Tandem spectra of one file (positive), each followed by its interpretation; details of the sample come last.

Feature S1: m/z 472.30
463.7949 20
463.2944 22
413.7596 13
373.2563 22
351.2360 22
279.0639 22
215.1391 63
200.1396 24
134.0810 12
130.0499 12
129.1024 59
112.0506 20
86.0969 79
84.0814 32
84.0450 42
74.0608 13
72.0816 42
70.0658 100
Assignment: Fragments with one fitting formula: 134.0810 C5H12NO3+, 130.0499 C5H8NO3+, 129.1024 C6H13N2O+, 112.0506 C4H6N3O+, 86.0969 C5H12N+, 84.0814 C5H10N+, 84.0450 C4H6NO+, 74.0608 C3H8NO+, 70.0658 C4H8N+. Often a marker: 86.0969 (leucine or isoleucine immonium), 84.0814 (lysine or pipecolate immonium), 84.0450 (glutamate or glutamine fragment); isomers are possible. No confident formula. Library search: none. Retention time: 383 s.

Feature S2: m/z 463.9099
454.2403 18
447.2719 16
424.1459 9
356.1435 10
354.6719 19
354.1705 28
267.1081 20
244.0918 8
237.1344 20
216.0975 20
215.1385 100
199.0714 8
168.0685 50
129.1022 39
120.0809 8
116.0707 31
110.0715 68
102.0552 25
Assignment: Fragments with one fitting formula: 129.1022 C6H13N2O+, 120.0809 C8H10N+, 116.0707 C5H10NO2+, 110.0715 C5H8N3+, 102.0552 C4H8NO2+. Often a marker: 110.0715 (histidine immonium); isomers are possible. No confident formula. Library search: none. Retention time: 383 s.

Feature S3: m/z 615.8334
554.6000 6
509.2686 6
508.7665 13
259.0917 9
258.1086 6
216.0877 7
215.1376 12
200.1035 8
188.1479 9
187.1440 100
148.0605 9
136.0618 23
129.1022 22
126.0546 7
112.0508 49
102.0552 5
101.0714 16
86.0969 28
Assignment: Fragments with one fitting formula: 136.0618 C5H6N5+, 129.1022 C6H13N2O+, 112.0508 C4H6N3O+, 102.0552 C4H8NO2+, 101.0714 C4H9N2O+, 86.0969 C5H12N+. Often a marker: 136.0618 (protonated adenine), 86.0969 (leucine or isoleucine immonium); isomers are possible. No confident formula. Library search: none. Retention time: 383 s.

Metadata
Sample origin: Theonella swinhoei
Instrument: Q Exactive
Preparation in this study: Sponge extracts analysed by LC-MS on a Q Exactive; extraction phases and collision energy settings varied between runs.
Material: sponge tissue
Dataset: Theonella swinhoei (white chemotype)
Repository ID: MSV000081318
